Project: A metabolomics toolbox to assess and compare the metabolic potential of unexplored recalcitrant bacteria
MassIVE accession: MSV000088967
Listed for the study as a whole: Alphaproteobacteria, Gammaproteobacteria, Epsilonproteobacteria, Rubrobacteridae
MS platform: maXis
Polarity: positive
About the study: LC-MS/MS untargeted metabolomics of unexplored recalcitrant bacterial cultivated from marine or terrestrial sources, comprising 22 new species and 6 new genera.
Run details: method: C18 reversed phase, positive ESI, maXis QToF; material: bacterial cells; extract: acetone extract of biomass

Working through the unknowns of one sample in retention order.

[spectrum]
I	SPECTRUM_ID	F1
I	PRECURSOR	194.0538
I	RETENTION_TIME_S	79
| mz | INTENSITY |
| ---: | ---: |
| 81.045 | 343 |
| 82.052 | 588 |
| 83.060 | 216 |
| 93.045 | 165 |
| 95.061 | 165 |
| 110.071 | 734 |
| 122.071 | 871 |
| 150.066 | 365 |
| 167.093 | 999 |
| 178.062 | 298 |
By mass alone: 110.071 C5H8N3+, 95.061 C5H7N2+, 93.045 C5H5N2+, 83.060 C4H7N2+, 81.045 C4H5N2+. Often a marker: 110.071 (histidine immonium); isomers are possible. Formula: undetermined. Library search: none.

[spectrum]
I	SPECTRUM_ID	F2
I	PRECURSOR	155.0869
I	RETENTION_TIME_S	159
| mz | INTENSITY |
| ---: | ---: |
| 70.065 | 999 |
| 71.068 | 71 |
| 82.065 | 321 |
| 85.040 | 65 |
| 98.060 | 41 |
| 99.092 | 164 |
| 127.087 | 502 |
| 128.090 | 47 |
Formula: undetermined. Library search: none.

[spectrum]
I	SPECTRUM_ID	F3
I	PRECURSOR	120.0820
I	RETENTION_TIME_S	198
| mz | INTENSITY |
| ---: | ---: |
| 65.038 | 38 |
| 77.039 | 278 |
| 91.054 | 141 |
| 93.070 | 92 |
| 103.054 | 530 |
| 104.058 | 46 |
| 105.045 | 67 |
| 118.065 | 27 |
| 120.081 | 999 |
Losses from the precursor: NH3 to 103.054, HCN to 93.070. By mass alone: 118.065 C8H8N+, 103.054 C8H7+, 93.070 C7H9+, 91.054 C7H7+, 77.039 C6H5+, 65.038 C5H5+. Often a marker: 91.054 (benzyl or tropylium); isomers are possible. Formula: undetermined. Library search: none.

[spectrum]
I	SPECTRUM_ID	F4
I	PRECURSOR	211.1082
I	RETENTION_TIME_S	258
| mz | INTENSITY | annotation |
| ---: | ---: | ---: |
| 68.049 | 86 | C4H6N+ (C6H9NO3 lost) |
| 70.065 | 224 | C4H8N+ (C6H7NO3 lost) |
| 71.068 | 30 |  |
| 86.060 | 135 | C4H8NO+ (C6H7NO2 lost) |
| 98.060 | 129 | C5H8NO+ (C5H7NO2 lost) |
| 114.055 | 84 | C5H8NO2+ (C5H7NO lost) |
| 211.108 | 999 | C10H15N2O3+ (precursor) |
[M+H]+ of C10H14N2O3; a weak lead is Cyclic-Pro-hyp, O=C1C2CC(O)CN2C(=O)C2CCCN12 or something close to it. Class: Carboxylic acids and derivatives. Estimated probability 0.60.
Candidates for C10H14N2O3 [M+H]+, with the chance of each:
  60% Cyclic-Pro-hyp, O=C1C2CC(O)CN2C(=O)C2CCCN12
  40% none of these

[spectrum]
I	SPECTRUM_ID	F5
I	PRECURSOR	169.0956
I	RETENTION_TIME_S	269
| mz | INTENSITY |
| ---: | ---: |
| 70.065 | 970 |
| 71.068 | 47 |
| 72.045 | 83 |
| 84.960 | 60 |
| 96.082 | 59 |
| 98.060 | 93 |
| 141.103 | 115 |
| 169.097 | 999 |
By mass alone: 141.103 C7H13N2O+, 72.045 C3H6NO+, 70.065 C4H8N+. Often a marker: 70.065 (proline immonium); isomers are possible. Formula: undetermined. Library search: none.

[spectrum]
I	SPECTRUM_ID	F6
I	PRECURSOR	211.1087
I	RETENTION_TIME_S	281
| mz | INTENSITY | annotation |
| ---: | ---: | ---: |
| 68.049 | 91 | C4H6N+ (C6H9NO3 lost) |
| 70.065 | 271 | C4H8N+ (C6H7NO3 lost) |
| 86.060 | 150 | C4H8NO+ (C6H7NO2 lost) |
| 98.060 | 138 | C5H8NO+ (C5H7NO2 lost) |
| 114.055 | 92 | C5H8NO2+ (C5H7NO lost) |
| 211.108 | 999 | C10H15N2O3+ (precursor) |
[M+H]+ of C10H14N2O3; a weak lead is Cyclic-Pro-hyp, O=C1C2CC(O)CN2C(=O)C2CCCN12 or something close to it. Estimated probability 0.60.
Candidates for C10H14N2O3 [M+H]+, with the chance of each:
  60% Cyclic-Pro-hyp, O=C1C2CC(O)CN2C(=O)C2CCCN12
  40% none of these

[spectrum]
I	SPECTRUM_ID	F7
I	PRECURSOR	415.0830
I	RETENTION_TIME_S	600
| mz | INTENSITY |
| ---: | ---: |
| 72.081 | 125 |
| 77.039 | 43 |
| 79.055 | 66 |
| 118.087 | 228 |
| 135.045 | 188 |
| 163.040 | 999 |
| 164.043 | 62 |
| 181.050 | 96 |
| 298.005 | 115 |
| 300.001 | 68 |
Formula candidates: C12H19N2O14+ 0.60. The first would be C12H18N2O14 as [M+H]+. If C12H19N2O14+: main product ions: 298.005 C7H8NO12+, 181.050 C9H9O4+, 163.040 C9H7O3+, 135.045 C8H7O2+, 118.087 C5H12NO2+, 79.055 C6H7+, 77.039 C6H5+, 72.081 C4H10N+. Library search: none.

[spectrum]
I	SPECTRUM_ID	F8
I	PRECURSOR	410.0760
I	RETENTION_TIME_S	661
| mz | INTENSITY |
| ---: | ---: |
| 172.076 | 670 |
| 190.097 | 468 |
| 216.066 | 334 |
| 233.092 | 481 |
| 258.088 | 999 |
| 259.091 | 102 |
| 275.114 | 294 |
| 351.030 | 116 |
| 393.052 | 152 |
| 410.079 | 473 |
Formula: undetermined. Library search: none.

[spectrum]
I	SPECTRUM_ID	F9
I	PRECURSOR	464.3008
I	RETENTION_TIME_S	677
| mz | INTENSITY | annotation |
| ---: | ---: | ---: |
| 209.133 | 129 | C16H17+ |
| 227.142 | 193 | C16H19O+ |
| 317.227 | 254 | C24H29+ (C2H13NO6 lost) |
| 335.238 | 999 | C24H31O+ (C2H11NO5 lost) |
| 336.241 | 284 |  |
| 353.248 | 250 | C24H33O2+ (C2H9NO4 lost) |
| 410.268 | 249 | C26H36NO3+ (3 H2O lost) |
| 411.271 | 117 |  |
| 428.280 | 238 | C26H38NO4+ (2 H2O lost) |
| 446.291 | 143 | C26H40NO5+ (H2O lost) |
Tentatively 7-oxo-glycodeoxycholate, CC(CCC(=O)NCC(=O)O)C1CCC2C3C(=O)CC4CC(O)CCC4(C)C3CC(O)C12C (C26H41NO6, [M+H]+). Estimated probability 0.60.
Candidates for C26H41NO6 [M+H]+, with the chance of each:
  60% 7-oxo-glycodeoxycholate, CC(CCC(=O)NCC(=O)O)C1CCC2C3C(=O)CC4CC(O)CCC4(C)C3CC(O)C12C
  40% none of these

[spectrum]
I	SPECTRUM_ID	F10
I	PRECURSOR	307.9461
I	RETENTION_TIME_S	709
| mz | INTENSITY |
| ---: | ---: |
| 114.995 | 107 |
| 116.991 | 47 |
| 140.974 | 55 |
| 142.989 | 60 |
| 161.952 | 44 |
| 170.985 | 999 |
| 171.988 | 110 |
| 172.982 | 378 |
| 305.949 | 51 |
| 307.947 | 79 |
Reads as inorganic or metal-containing ion. Estimated probability 0.80.

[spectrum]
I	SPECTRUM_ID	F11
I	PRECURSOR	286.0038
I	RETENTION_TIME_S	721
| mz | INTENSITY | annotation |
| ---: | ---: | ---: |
| 77.039 | 148 | C6H5+ |
| 95.049 | 41 | C6H7O+ (C6H3Cl2NO2 lost) |
| 151.039 | 999 | C8H7O3+ (C4H3Cl2N lost) |
| 152.042 | 68 |  |
| 161.951 | 66 | C5H2Cl2NO+ (C7H8O2 lost) |
| 163.948 | 42 |  |
| 286.004 | 151 | C12H10Cl2NO3+ (precursor) |
Ion formula probably C12H10Cl2NO3+. Estimated probability 0.76.

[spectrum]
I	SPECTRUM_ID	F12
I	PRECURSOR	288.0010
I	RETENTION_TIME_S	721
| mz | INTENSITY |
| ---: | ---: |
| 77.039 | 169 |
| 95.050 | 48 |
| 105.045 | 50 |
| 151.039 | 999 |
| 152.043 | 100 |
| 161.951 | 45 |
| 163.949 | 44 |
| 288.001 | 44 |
Ion formula probably C12H10Cl2NO3+. What was isolated is the M+2 isotope of that ion. Estimated probability 0.58.

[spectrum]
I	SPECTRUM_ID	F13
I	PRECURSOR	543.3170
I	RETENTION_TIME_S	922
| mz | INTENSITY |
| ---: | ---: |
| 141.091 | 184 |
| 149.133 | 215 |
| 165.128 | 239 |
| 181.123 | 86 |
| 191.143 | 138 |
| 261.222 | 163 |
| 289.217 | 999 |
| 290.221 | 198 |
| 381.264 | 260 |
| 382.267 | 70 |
Losses from the precursor: C6H10O5 to 381.264. By mass alone: 165.128 C11H17O+, 149.133 C11H17+, 141.091 C8H13O2+. Formula: undetermined. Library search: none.

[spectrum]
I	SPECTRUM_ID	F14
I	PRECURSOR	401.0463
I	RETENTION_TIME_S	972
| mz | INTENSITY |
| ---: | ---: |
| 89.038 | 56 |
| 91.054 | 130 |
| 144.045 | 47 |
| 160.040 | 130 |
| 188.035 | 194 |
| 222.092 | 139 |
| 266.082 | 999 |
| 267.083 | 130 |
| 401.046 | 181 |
By mass alone: 91.054 C7H7+, 89.038 C7H5+. Formula: undetermined. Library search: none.

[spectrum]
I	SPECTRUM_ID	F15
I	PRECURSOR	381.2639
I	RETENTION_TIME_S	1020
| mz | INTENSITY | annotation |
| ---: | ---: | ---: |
| 81.070 | 184 | C6H9+ |
| 99.080 | 206 | C6H11O+ |
| 141.091 | 677 | C8H13O2+ |
| 149.133 | 736 | C11H17+ |
| 165.128 | 925 | C11H17O+ |
| 181.122 | 201 | C11H17O2+ |
| 191.144 | 392 | C13H19O+ (C9H18O4 lost) |
| 261.221 | 276 | C18H29O+ (C4H8O4 lost) |
| 289.217 | 999 | C19H29O2+ (C3H8O3 lost) |
| 290.220 | 201 |  |
Ion formula probably C22H37O5+. Estimated probability 0.84.
Candidates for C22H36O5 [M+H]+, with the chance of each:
  28% Limaprost, CCCCC(C)CC(O)C=CC1C(O)CC(=O)C1CCCCC=CC(=O)O
  5% Prostalene, CCCCCC(C)(O)C=CC1C(O)CC(O)C1CC=C=CCCC(=O)OC
  67% none of these

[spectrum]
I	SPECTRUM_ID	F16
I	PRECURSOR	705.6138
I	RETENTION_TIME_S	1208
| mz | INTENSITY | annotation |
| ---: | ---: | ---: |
| 70.065 | 999 | C4H8N+ |
| 115.087 | 816 | C5H11N2O+ |
| 116.071 | 152 | C5H10NO2+ |
| 405.348 | 548 | C25H45N2O2+ |
| 406.334 | 125 | C25H44NO3+ |
| 406.350 | 162 |  |
| 423.359 | 465 | C25H47N2O3+ |
| 424.362 | 153 |  |
| 670.420 | 121 |  |
| 705.614 | 881 | C43H81N2O5+ (precursor) |
Ion C43H81N2O5+, likely [M+H]+ of C43H80N2O5; structure open. Class: Carboxylic acids and derivatives. Estimated probability 0.96.
Candidates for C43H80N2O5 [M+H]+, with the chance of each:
  16% CCCCCCCCC=CCCCCCCCC(=O)OC(CCCCCCCC=CCCCCCCCC)CC(=O)NC(CCCN)C(=O)O (in silico)
  84% none of these

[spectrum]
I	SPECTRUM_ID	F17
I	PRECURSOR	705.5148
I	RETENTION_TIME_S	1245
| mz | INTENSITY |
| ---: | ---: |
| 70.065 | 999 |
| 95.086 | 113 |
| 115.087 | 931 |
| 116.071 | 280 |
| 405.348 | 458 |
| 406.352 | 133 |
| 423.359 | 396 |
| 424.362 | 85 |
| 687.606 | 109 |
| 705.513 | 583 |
By mass alone: 116.071 C5H10NO2+, 115.087 C5H11N2O+, 95.086 C7H11+, 70.065 C4H8N+. Often a marker: 70.065 (proline immonium); isomers are possible. Formula: undetermined. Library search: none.

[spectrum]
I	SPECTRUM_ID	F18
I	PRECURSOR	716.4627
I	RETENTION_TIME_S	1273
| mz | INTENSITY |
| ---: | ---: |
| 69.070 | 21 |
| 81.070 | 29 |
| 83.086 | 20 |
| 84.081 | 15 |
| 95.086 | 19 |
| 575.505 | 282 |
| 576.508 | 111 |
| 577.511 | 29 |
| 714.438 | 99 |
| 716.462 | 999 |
By mass alone: 95.086 C7H11+, 84.081 C5H10N+, 83.086 C6H11+, 81.070 C6H9+, 69.070 C5H9+. Formula: undetermined. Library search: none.

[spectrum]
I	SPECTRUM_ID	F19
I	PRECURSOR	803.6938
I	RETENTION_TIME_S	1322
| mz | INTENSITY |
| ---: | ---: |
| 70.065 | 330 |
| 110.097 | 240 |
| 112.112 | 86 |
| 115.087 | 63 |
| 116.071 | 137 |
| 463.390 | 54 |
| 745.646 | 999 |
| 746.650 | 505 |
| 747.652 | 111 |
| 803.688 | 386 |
By mass alone: 116.071 C5H10NO2+, 115.087 C5H11N2O+, 112.112 C7H14N+, 110.097 C7H12N+, 70.065 C4H8N+. Often a marker: 70.065 (proline immonium); isomers are possible. Formula: undetermined. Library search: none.

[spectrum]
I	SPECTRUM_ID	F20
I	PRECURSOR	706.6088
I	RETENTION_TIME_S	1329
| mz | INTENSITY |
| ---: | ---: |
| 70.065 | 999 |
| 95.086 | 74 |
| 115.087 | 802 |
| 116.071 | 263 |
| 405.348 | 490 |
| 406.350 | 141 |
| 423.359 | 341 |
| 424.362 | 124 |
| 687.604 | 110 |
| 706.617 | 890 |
By mass alone: 116.071 C5H10NO2+, 115.087 C5H11N2O+, 95.086 C7H11+, 70.065 C4H8N+. Often a marker: 70.065 (proline immonium); isomers are possible. Formula: undetermined. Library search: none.

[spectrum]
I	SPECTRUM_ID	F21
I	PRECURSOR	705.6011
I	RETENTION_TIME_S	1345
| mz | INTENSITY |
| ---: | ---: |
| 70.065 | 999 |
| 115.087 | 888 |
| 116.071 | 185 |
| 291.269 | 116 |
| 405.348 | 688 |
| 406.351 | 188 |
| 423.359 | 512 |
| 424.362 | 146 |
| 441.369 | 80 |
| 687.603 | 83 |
By mass alone: 116.071 C5H10NO2+, 115.087 C5H11N2O+, 70.065 C4H8N+. Often a marker: 70.065 (proline immonium); isomers are possible. Formula: undetermined. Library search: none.

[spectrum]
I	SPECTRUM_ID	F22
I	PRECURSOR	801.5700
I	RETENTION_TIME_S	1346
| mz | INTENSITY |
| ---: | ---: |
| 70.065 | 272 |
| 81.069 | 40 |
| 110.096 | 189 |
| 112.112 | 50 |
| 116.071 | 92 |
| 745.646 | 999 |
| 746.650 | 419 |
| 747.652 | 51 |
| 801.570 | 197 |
By mass alone: 116.071 C5H10NO2+, 110.096 C7H12N+, 70.065 C4H8N+. Often a marker: 70.065 (proline immonium); isomers are possible. Formula: undetermined. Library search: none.

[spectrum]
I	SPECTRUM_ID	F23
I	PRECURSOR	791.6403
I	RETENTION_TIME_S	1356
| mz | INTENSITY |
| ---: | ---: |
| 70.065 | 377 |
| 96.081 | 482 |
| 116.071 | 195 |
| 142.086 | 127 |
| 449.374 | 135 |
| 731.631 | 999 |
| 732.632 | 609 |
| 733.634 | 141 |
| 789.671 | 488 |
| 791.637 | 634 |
By mass alone: 116.071 C5H10NO2+, 96.081 C6H10N+, 70.065 C4H8N+. Often a marker: 70.065 (proline immonium); isomers are possible. Formula: undetermined. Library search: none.

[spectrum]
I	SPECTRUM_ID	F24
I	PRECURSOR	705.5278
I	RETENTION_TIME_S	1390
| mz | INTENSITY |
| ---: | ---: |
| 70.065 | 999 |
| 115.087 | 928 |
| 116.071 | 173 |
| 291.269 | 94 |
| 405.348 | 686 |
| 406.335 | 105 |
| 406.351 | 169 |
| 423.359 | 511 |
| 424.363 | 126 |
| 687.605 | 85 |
By mass alone: 116.071 C5H10NO2+, 115.087 C5H11N2O+, 70.065 C4H8N+. Often a marker: 70.065 (proline immonium); isomers are possible. Formula: undetermined. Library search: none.

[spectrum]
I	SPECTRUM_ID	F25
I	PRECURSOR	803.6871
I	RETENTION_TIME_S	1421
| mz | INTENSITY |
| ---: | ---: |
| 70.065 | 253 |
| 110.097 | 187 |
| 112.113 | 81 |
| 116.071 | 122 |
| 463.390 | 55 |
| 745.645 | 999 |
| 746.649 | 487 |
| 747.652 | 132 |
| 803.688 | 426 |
By mass alone: 116.071 C5H10NO2+, 112.113 C7H14N+, 110.097 C7H12N+, 70.065 C4H8N+. Often a marker: 70.065 (proline immonium); isomers are possible. Formula: undetermined. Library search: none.

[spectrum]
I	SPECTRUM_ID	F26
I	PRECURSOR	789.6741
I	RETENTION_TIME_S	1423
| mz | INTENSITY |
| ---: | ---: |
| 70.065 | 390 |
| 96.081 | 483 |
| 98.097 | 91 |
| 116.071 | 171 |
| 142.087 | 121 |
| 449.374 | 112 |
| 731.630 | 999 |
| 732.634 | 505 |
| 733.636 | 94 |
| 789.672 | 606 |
By mass alone: 142.087 C7H12NO2+, 116.071 C5H10NO2+, 98.097 C6H12N+, 96.081 C6H10N+, 70.065 C4H8N+. Often a marker: 70.065 (proline immonium); isomers are possible. Formula: undetermined. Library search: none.

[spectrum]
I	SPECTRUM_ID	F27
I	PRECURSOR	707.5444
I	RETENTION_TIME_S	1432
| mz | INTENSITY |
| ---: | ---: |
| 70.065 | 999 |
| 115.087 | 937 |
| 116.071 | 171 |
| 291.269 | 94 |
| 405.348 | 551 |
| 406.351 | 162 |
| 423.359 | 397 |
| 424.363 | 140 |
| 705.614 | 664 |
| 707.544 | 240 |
By mass alone: 116.071 C5H10NO2+, 115.087 C5H11N2O+, 70.065 C4H8N+. Often a marker: 70.065 (proline immonium); isomers are possible. Formula: undetermined. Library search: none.

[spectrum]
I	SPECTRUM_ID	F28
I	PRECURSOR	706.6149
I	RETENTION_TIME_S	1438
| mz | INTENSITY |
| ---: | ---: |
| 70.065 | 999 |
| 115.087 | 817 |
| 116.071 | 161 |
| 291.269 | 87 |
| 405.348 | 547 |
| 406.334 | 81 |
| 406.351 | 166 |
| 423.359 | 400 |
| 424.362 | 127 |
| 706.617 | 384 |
Ion formula probably C43H81N2O5+. What was isolated is the M+1 isotope of that ion. Estimated probability 0.74.

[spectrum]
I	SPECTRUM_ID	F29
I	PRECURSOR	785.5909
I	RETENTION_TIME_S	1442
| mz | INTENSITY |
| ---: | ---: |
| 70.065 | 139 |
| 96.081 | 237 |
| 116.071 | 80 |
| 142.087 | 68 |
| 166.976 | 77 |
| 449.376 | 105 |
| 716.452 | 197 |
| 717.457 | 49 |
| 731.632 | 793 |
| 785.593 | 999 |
By mass alone: 142.087 C7H12NO2+, 116.071 C5H10NO2+, 96.081 C6H10N+, 70.065 C4H8N+. Often a marker: 70.065 (proline immonium); isomers are possible. Formula: undetermined. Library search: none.

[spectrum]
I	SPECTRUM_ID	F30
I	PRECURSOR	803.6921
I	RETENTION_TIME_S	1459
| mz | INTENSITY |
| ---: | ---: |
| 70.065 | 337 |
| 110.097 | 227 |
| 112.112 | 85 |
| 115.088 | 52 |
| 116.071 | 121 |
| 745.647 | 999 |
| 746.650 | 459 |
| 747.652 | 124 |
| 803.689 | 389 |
By mass alone: 116.071 C5H10NO2+, 115.088 C5H11N2O+, 112.112 C7H14N+, 110.097 C7H12N+, 70.065 C4H8N+. Often a marker: 70.065 (proline immonium); isomers are possible. Formula: undetermined. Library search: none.

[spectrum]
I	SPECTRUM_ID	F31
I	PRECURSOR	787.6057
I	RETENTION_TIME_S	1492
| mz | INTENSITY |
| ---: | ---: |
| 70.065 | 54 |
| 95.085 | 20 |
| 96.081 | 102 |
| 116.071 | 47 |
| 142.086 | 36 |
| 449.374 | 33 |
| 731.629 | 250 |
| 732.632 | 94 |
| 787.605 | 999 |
By mass alone: 116.071 C5H10NO2+, 96.081 C6H10N+, 95.085 C7H11+, 70.065 C4H8N+. Often a marker: 70.065 (proline immonium); isomers are possible. Formula: undetermined. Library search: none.

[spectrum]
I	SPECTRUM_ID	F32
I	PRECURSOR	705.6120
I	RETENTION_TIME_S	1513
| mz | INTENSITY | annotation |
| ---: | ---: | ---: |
| 70.065 | 999 | C4H8N+ |
| 115.087 | 819 | C5H11N2O+ |
| 116.071 | 158 | C5H10NO2+ |
| 291.269 | 91 | C20H35O+ |
| 387.339 | 78 | C25H43N2O+ |
| 405.349 | 662 | C25H45N2O2+ |
| 406.351 | 173 |  |
| 423.359 | 428 | C25H47N2O3+ |
| 424.363 | 111 |  |
| 705.615 | 837 | C43H81N2O5+ (precursor) |
Ion C43H81N2O5+, likely [M+H]+ of C43H80N2O5; structure open. Class: Carboxylic acids and derivatives. Estimated probability 0.97.
Candidates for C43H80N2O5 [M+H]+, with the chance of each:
  16% CCCCCCCCC=CCCCCCCCC(=O)OC(CCCCCCCC=CCCCCCCCC)CC(=O)NC(CCCN)C(=O)O (in silico)
  84% none of these

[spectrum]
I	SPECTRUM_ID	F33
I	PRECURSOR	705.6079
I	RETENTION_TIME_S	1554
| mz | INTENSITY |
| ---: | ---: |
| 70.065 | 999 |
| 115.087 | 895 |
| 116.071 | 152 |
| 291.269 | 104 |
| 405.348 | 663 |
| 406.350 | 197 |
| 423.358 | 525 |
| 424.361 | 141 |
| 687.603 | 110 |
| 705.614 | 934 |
By mass alone: 116.071 C5H10NO2+, 115.087 C5H11N2O+, 70.065 C4H8N+. Often a marker: 70.065 (proline immonium); isomers are possible. Formula: undetermined. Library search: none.

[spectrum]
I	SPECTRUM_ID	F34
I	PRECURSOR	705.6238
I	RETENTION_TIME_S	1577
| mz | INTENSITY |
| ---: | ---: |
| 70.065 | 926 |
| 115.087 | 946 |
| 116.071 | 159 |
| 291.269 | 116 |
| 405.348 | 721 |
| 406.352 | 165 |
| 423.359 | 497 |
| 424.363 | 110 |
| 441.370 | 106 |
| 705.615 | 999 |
By mass alone: 116.071 C5H10NO2+, 115.087 C5H11N2O+, 70.065 C4H8N+. Often a marker: 70.065 (proline immonium); isomers are possible. Formula: undetermined. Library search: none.
